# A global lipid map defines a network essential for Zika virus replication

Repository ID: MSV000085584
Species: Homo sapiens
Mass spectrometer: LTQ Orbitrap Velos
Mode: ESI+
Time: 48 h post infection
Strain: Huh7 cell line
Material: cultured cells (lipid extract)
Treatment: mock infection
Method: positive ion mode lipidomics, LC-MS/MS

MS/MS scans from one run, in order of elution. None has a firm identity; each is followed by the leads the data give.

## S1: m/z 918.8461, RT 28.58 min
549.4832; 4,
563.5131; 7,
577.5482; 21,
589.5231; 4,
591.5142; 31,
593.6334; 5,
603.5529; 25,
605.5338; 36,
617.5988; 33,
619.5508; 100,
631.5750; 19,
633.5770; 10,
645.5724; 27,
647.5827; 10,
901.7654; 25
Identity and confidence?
The ion is C58H112NO6+.

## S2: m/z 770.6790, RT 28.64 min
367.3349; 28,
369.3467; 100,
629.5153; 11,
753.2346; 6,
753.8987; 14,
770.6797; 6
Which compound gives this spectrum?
Tentative composition C53H88NO2+. Much of the strong signal is not assigned to this ion.

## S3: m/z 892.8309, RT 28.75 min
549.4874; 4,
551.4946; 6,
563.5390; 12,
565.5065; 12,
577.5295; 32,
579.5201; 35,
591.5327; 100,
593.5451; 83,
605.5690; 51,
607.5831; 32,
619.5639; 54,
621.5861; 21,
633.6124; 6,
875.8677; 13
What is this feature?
The ion is C56H110NO6+. A better scan would help confirm this.

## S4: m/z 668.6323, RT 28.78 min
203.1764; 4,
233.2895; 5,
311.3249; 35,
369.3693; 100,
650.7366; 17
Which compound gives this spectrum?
The ion is C45H82NO2+. A better scan would help confirm this.

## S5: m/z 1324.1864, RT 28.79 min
305.2289; 6,
351.3163; 7,
673.7687; 24,
699.2693; 9,
885.5225; 12,
990.0032; 100 C69H129O2+,
991.2068; 15,
1000.9744; 22 C73H124+•,
1073.0354; 7,
1125.4926; 6,
1294.2727; 22,
1305.7882; 7,
1306.9890; 25
Identity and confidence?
Likely the lipid CE 18:1 (C45H78O2, [2M+Na]+). Another ion of the same compound would help confirm this. Estimated probability 0.83.

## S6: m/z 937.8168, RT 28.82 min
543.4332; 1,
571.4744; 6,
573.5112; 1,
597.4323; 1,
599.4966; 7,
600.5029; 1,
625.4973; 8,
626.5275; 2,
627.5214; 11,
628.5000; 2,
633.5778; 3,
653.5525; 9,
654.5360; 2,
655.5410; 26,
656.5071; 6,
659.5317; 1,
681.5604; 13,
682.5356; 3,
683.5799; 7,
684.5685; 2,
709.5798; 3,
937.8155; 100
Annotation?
The ion is C59H110NaO6+. Another ion of the same compound would help confirm this.

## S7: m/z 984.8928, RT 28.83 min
573.5438; 10 C35H73O5+,
575.5617; 20,
577.5618; 13,
601.5914; 26 C41H77O2+,
603.6078; 22 C41H79O2+,
629.6351; 7,
631.7081; 4 C45H91+,
657.6516; 6 C45H85O2+,
659.6552; 11,
683.6851; 4,
685.6818; 92 C47H89O2+,
687.7045; 43 C47H91O2+,
711.6923; 16 C48H89NO2+•,
713.7199; 39 C49H93O2+,
949.9458; 16,
967.9479; 100
What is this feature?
Tentative composition C63H118NO6+. Estimated probability 0.78.

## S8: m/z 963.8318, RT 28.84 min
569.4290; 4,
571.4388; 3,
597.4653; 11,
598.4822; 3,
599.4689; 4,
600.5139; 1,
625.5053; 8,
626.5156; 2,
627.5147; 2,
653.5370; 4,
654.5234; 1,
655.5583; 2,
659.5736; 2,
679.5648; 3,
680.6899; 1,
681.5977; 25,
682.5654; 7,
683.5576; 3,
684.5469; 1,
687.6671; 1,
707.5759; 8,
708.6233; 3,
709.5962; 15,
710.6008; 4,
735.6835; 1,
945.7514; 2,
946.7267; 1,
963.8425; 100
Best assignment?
Tentative composition C63H111O6+. Another ion of the same compound would help confirm this.

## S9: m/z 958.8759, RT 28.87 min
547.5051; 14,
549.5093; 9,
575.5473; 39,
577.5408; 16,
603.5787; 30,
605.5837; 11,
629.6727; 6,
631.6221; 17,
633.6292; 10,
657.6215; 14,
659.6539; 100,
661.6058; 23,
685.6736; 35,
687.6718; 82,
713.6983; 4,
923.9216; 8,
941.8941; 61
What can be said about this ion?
Tentative composition C61H116NO6+.

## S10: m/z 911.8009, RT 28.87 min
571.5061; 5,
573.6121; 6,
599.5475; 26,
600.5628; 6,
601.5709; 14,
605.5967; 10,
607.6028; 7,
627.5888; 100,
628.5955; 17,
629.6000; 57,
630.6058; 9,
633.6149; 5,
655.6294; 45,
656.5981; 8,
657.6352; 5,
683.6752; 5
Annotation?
The ion is C57H108NaO6+. A better scan would help confirm this.

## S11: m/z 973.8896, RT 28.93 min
561.5451; 6,
562.4647; 6,
563.5651; 6,
564.5394; 6,
575.5367; 13,
576.4970; 23 C36H66NO4+,
577.4836; 6 C36H65O5+,
578.5898; 7 C38H76NO2+,
589.5242; 11,
590.5481; 21 C38H72NO3+,
591.5171; 5,
592.6024; 5 C39H78NO2+,
603.5909; 12,
604.5607; 13,
618.5786; 6 C40H76NO3+,
632.6555; 4,
646.5745; 8 C41H76NO4+,
647.6400; 5,
660.6198; 9,
673.6162; 42 C44H81O4+,
674.6321; 100,
676.6536; 4,
686.6353; 11 C44H82N2O3+•,
687.6843; 10,
688.6473; 30,
699.7202; 5,
700.6492; 12 C45H84N2O3+•,
701.6863; 13,
702.6671; 33,
714.6357; 6 C46H84NO4+,
938.9165; 6,
956.8968; 66
Identity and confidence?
Tentative composition C61H117N2O6+. Another ion of the same compound would help confirm this. Estimated probability 0.78.

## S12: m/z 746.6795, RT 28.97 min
184.0403; 5,
367.3512; 4,
369.3012; 100 C25H39NO+•,
605.6370; 10,
729.6299; 16
Best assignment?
Tentative composition C51H88NO2+. A better scan would help confirm this. Estimated probability 0.75.

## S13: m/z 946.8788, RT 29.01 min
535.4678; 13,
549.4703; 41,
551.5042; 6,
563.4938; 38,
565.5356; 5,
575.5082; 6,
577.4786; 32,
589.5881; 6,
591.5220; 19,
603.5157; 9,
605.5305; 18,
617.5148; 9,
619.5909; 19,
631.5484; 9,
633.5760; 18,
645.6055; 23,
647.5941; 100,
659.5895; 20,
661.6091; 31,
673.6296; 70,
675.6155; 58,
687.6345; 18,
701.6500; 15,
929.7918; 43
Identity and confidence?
The ion is C60H116NO6+.

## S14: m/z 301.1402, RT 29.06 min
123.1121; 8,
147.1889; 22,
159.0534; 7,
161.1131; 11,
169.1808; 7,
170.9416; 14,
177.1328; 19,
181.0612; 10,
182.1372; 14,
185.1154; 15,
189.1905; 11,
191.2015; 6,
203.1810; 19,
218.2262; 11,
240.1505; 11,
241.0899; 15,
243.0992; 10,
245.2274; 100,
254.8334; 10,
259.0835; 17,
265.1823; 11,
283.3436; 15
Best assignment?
Tentative composition C16H22NaO4+. A better scan would help confirm this.

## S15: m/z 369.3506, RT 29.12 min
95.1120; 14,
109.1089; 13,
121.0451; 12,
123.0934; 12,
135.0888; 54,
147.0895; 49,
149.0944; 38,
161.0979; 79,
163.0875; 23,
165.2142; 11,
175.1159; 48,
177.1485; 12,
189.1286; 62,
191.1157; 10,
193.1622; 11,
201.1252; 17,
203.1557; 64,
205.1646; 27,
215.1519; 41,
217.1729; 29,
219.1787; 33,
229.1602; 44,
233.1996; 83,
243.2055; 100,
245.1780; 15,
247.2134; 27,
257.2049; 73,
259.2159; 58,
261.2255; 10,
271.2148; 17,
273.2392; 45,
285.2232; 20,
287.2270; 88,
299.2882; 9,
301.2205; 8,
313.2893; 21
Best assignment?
The ion is C27H45+. A better scan would help confirm this. Much of the strong signal is not assigned to this ion.

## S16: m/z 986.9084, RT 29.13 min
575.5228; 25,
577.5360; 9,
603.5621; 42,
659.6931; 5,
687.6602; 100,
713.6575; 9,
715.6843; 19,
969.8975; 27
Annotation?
Tentative composition C63H120NO6+.
